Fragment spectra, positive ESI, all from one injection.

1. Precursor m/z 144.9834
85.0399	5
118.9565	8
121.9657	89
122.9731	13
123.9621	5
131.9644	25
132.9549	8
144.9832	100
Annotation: Ion formula probably C5H2N2NaS+. A better scan would help confirm this. Much of the strong signal is not assigned to this ion. Observed at 14.5 min.

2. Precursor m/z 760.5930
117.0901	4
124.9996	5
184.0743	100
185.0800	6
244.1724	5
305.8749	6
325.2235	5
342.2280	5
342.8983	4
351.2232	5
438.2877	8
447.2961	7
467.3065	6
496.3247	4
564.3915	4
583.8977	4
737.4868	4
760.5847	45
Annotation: Ion formula probably C42H83NO8P+. Class: Glycerophospholipids. Confidence 0.70. Observed at 14.4 min.
Peak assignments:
- 117.0901: C6H13O2+
- 124.9996: C2H6O4P+
- 244.1724: C16H22NO+
- 342.2280: C18H32NO5+
- 760.5847: precursor

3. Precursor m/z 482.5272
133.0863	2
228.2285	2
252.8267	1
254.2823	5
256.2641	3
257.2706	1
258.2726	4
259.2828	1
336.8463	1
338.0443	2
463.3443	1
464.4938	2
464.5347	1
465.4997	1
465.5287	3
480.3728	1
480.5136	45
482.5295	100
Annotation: The ion is C32H68NO+. A better scan would help confirm this. Observed at 14.5 min.

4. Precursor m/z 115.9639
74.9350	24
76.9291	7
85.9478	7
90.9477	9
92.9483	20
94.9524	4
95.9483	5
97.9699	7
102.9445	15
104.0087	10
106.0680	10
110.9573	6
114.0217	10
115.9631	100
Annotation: Reads as inorganic or metal-containing ion. A better scan would help confirm this. Confidence 0.78. Observed at 14.7 min.

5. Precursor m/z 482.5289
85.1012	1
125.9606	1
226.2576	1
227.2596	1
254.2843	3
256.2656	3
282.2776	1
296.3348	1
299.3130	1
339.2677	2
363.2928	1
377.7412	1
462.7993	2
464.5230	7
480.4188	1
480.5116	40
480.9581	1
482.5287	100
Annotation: The ion is C32H68NO+. A better scan would help confirm this. Observed at 14.6 min.

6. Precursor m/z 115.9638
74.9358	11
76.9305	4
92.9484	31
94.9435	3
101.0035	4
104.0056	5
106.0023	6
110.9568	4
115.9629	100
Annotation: Reads as inorganic or metal-containing ion. Confidence 0.80. Observed at 14.7 min.

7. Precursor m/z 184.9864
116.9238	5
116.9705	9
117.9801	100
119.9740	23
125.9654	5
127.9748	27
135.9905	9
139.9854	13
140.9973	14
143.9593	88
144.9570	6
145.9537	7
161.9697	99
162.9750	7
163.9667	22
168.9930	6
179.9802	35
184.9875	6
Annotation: Reads as inorganic or metal-containing ion. Confidence 0.80. Observed at 14.7 min.

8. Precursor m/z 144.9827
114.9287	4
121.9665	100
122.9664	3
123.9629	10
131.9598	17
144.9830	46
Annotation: Reads as inorganic or metal-containing ion. Confidence 0.80. Observed at 14.5 min.

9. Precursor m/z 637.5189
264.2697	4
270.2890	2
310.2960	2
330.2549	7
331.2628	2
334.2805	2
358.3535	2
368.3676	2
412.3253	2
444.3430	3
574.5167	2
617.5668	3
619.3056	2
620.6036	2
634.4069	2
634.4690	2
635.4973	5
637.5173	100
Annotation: Ion formula probably C40H70NaO4+. Another ion of the same compound would help confirm this. Observed at 14.2 min.

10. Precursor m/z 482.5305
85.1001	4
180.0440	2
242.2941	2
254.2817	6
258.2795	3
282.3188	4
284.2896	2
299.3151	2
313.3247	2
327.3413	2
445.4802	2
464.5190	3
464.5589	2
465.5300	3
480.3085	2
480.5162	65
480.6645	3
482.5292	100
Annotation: The ion is C32H68NO+. Observed at 14.5 min.

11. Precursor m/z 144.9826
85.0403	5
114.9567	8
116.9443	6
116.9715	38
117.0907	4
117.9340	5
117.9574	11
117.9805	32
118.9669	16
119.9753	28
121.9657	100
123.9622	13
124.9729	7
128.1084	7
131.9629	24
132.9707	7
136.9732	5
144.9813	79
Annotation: Reads as inorganic or metal-containing ion. Confidence 0.80. Observed at 14.7 min.

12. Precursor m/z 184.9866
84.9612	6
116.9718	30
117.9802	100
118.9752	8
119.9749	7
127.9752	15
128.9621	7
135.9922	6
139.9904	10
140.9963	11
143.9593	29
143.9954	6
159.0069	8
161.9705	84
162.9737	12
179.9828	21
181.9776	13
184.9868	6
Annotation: Reads as inorganic or metal-containing ion. Confidence 0.80. Observed at 14.7 min.

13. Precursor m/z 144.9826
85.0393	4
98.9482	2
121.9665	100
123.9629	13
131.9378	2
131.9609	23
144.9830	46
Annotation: Reads as inorganic or metal-containing ion. Confidence 0.80. Observed at 14.6 min.

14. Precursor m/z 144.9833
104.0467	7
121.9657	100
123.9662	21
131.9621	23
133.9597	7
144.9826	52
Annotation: Ion formula probably C5H2N2NaS+. A better scan would help confirm this. Much of the strong signal is not assigned to this ion. Observed at 14.5 min.

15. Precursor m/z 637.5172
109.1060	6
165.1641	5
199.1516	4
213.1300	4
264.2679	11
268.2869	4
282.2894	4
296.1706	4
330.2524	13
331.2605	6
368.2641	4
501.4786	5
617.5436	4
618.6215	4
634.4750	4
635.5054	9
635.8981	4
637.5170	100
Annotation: Ion formula probably C40H70NaO4+. Another ion of the same compound would help confirm this. Observed at 14.2 min.

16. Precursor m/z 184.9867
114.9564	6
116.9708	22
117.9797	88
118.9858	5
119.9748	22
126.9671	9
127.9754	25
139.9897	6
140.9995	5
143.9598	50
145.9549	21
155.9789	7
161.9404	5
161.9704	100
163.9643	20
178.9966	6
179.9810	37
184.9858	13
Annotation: Reads as inorganic or metal-containing ion. Confidence 0.80. Observed at 14.7 min.

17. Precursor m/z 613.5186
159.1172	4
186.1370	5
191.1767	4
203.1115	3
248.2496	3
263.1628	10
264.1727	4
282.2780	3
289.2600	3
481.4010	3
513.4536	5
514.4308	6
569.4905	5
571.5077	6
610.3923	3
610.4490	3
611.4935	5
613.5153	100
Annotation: Ion formula probably C40H69O4+. A better scan would help confirm this. Observed at 14.5 min.

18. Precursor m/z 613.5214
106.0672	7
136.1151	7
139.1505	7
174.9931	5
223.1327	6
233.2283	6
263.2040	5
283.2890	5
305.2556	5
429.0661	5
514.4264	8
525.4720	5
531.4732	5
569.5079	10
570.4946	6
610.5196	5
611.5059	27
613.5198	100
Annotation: Ion formula probably C40H69O4+. A better scan would help confirm this. Observed at 14.5 min.

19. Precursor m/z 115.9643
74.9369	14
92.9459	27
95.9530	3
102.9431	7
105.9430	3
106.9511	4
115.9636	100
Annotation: Reads as inorganic or metal-containing ion. A better scan would help confirm this. Confidence 0.78. Observed at 14.7 min.

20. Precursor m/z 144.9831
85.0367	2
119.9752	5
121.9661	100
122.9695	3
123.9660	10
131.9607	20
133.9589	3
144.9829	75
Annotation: Reads as inorganic or metal-containing ion. Confidence 0.80. Observed at 14.6 min.

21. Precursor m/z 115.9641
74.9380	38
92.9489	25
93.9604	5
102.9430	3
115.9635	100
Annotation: Reads as inorganic or metal-containing ion. Confidence 0.80. Observed at 14.7 min.

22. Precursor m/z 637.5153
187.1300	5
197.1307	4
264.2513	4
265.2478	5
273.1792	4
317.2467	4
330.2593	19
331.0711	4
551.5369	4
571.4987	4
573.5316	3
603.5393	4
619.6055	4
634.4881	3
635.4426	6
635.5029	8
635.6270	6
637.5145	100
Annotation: Ion formula probably C40H70NaO4+. Another ion of the same compound would help confirm this. Observed at 14.2 min.

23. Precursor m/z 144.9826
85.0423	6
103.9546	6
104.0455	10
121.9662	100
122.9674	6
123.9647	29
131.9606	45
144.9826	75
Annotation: Reads as inorganic or metal-containing ion. Confidence 0.80. Observed at 14.5 min.

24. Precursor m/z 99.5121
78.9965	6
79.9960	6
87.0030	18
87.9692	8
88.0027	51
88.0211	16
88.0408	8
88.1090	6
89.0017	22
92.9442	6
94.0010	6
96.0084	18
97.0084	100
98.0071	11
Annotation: Unassigned. Observed at 14.7 min.

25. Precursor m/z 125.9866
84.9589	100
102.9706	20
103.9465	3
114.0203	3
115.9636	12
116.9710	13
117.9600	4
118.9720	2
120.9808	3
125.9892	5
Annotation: Reads as inorganic or metal-containing ion. Confidence 0.80. Observed at 14.7 min.

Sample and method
Organism or sample type: Mus musculus
Acquired on: maXis
This injection: genotype: Cd8a knockout; antibiotics: none; method: reverse phase C18, ESI positive, maXis Impact HD; health: NASH, obesity, CD8KO; material: feces; time: 6 months; strain: C57Bl/6; treatment: high-fat diet; extract: ethanol-water (9:1)
Dataset: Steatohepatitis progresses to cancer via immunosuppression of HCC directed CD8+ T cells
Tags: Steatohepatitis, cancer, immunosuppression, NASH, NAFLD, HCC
